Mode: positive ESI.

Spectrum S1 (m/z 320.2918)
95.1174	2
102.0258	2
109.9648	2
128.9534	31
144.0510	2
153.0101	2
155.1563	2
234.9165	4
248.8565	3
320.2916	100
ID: Composition C19H39NNaO+; not identified further. Another ion of the same compound would help confirm this. It comes off at 34.6 min.

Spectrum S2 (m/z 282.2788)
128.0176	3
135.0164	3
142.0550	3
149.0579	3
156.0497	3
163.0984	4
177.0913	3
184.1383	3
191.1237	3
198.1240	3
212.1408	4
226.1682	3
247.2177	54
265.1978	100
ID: Ion formula probably C18H36NO+. A better scan would help confirm this. Some main peaks are unassigned, so the spectrum may be mixed. It comes off at 34.8 min.

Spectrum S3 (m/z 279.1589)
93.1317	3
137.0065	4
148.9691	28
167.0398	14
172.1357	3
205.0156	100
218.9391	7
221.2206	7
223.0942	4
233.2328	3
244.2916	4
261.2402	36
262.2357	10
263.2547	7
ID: Ion formula probably C16H23O4+. A better scan would help confirm this. Some main peaks are unassigned, so the spectrum may be mixed. It comes off at 34.8 min.

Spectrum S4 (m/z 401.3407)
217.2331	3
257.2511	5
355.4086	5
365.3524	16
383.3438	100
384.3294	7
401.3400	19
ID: Composition C27H45O2+; not identified further. A better scan would help confirm this. Some main peaks are unassigned, so the spectrum may be mixed. It comes off at 34.9 min.

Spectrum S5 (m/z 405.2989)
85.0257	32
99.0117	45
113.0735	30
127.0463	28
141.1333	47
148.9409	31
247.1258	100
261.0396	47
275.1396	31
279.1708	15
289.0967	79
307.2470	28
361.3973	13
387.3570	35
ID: Ion formula probably C25H41O4+. A better scan would help confirm this. Some main peaks are unassigned, so the spectrum may be mixed. It comes off at 34.9 min.

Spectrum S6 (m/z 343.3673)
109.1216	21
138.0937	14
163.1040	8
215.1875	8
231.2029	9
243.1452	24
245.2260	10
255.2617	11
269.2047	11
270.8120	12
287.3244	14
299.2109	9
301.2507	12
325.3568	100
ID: Losses from the precursor: H2O to 325.3568. Candidate ion formulas, none certain: C21H47N2O+ (14% of fragment height). It comes off at 35.0 min.

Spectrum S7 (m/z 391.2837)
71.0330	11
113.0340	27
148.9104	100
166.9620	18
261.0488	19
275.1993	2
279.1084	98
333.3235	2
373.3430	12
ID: Ion formula probably C24H39O4+. A better scan would help confirm this. Some main peaks are unassigned, so the spectrum may be mixed. It comes off at 35.1 min.

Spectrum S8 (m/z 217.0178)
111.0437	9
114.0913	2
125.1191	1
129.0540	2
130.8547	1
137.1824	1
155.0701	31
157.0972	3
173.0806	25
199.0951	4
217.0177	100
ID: By mass alone: 111.0437 C6H7O2+. It comes off at 35.1 min.

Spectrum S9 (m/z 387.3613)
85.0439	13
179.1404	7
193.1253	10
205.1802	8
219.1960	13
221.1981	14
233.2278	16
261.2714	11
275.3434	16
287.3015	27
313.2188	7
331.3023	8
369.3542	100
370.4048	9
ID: Composition C27H47O+; not identified further. A better scan would help confirm this. It comes off at 35.3 min.

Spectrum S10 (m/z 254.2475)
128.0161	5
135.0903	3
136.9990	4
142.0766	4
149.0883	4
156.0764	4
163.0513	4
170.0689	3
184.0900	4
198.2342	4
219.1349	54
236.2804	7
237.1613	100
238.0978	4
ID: Composition C16H32NO+; not identified further. A better scan would help confirm this. Some main peaks are unassigned, so the spectrum may be mixed. It comes off at 35.4 min.

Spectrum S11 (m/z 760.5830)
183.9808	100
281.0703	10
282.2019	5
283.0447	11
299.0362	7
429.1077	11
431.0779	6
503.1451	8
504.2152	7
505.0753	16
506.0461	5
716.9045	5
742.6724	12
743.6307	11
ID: Ion formula probably C42H83NO8P+. A better scan would help confirm this. It comes off at 35.4 min.

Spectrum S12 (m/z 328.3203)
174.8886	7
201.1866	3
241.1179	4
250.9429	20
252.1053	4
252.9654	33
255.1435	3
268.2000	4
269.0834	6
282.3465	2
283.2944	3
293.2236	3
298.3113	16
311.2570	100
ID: Ion formula probably C20H42NO2+. Some main peaks are unassigned, so the spectrum may be mixed. It comes off at 35.4 min.

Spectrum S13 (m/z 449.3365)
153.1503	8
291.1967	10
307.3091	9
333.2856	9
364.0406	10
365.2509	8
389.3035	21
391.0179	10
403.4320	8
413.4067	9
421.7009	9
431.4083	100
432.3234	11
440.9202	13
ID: Ion formula probably C26H45N2O4+. A better scan would help confirm this. It comes off at 35.6 min.

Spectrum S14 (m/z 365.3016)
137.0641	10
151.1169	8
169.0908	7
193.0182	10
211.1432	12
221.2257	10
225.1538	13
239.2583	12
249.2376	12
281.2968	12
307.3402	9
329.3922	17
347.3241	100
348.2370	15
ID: Ion formula probably C21H42NaO3+. Another ion of the same compound would help confirm this. It comes off at 35.7 min.

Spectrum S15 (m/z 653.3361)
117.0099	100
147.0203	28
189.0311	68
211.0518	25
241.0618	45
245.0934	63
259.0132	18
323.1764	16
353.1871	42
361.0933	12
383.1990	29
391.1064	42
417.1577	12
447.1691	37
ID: Ion formula probably C34H55O8P2+. Estimated probability 0.50. It comes off at 35.7 min.
Fragment ions: 447.1691 = C20H33O7P2+; 417.1577 = C19H31O6P2+; 391.1064 = C16H25O7P2+; 383.1990 = C20H32O5P+; 353.1871 = C19H30O4P+; 323.1764 = C18H28O3P+; 259.0132 = C6H13O7P2+; 245.0934 = C11H18O4P+; 241.0618 = C11H14O4P+; 211.0518 = C10H12O3P+; 189.0311 = C7H10O4P+; 147.0203 = C5H8O3P+

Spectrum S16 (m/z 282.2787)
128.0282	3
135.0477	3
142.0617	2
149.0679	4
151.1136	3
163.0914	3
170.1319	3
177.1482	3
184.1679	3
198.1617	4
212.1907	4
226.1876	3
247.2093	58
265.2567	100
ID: Composition C18H36NO+; not identified further. A better scan would help confirm this. Some main peaks are unassigned, so the spectrum may be mixed. It comes off at 35.8 min.

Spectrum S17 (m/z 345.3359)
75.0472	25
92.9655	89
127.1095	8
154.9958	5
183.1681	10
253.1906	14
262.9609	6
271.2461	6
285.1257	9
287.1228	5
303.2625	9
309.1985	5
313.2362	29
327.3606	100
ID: Ion formula probably C21H45O3+. A better scan would help confirm this. Some main peaks are unassigned, so the spectrum may be mixed. It comes off at 35.8 min.

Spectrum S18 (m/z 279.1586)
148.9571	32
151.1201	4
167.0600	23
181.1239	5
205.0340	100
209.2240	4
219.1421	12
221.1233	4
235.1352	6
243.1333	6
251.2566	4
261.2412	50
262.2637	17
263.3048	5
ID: Composition C16H23O4+; not identified further. A better scan would help confirm this. Some main peaks are unassigned, so the spectrum may be mixed. It comes off at 35.9 min.

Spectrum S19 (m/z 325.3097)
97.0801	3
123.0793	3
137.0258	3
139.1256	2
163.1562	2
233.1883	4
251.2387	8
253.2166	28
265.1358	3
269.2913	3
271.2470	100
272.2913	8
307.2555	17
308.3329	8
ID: Composition C21H41O2+; not identified further. A better scan would help confirm this. It comes off at 35.9 min.

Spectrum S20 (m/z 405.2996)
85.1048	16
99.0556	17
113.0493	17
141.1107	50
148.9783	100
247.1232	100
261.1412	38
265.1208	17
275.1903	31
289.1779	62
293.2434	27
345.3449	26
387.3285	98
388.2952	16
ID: Ion formula probably C25H41O4+. A better scan would help confirm this. Some main peaks are unassigned, so the spectrum may be mixed. It comes off at 36.0 min.

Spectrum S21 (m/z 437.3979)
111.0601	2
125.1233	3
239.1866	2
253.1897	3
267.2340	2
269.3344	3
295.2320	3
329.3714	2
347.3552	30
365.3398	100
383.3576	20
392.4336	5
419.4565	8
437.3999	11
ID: Ion formula probably C28H53O3+. A better scan would help confirm this. Estimated probability 0.71. It comes off at 36.2 min.
Fragment ions: 437.3999 = C28H53O3+ (precursor); 365.3398 = C24H45O2+ loss of C4H8O

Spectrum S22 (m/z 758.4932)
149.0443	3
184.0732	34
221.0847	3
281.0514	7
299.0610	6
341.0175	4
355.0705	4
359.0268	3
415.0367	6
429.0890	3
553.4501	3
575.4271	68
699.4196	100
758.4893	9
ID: A weak lead: PC 30:1;O2, C38H74NO10P, [M+Na]+. Estimated probability 0.91. It comes off at 36.2 min.
Fragment ions: 758.4893 = C38H74NNaO10P+ (precursor); 699.4196 = C35H65NaO10P+ loss of C3H9N; 575.4271 = C33H60NaO6+

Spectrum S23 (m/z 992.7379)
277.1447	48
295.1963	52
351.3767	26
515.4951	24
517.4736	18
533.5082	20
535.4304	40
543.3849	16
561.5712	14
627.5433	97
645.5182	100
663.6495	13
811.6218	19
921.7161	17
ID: Ion formula probably C57H102NO12+. A better scan would help confirm this. It comes off at 36.2 min.

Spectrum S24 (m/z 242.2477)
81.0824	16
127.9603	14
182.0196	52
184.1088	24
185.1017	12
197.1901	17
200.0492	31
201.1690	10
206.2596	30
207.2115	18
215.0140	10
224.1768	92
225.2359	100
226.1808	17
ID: Ion formula probably C15H32NO+. A better scan would help confirm this. It comes off at 36.3 min.

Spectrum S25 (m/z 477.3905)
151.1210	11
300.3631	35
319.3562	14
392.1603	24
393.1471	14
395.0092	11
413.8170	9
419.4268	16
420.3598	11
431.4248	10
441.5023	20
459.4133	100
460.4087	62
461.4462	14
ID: Ion formula probably C28H54NaO4+. Another ion of the same compound would help confirm this. It comes off at 36.4 min.

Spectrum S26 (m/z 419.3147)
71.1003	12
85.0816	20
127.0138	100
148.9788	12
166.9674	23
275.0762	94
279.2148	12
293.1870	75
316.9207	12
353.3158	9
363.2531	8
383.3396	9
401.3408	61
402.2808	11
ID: Composition C26H43O4+; not identified further. A better scan would help confirm this. Some main peaks are unassigned, so the spectrum may be mixed. It comes off at 36.4 min.

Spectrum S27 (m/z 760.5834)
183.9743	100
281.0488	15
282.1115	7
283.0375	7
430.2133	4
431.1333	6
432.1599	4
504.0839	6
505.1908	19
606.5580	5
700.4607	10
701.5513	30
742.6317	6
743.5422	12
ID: Ion formula probably C42H83NO8P+. A better scan would help confirm this. Some main peaks are unassigned, so the spectrum may be mixed. It comes off at 36.4 min.

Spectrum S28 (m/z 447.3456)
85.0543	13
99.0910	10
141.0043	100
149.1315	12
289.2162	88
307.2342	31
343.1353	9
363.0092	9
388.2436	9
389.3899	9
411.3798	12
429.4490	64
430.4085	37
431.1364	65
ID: Ion formula probably C28H47O4+. Some main peaks are unassigned, so the spectrum may be mixed. It comes off at 36.4 min.

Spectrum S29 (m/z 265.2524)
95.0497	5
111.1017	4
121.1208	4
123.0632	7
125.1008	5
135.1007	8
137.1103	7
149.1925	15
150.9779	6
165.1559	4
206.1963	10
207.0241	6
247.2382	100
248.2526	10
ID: Ion formula probably C18H33O+. A better scan would help confirm this. It comes off at 36.5 min.

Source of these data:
Source: Homo sapiens
Mass spectrometer: LTQ Orbitrap Velos
Run details: material: Calu-3 2B4 cells; time: 3 hours; method: lipidomics, positive mode; treatment: MERS-CoV delta35 mutant infection
Title: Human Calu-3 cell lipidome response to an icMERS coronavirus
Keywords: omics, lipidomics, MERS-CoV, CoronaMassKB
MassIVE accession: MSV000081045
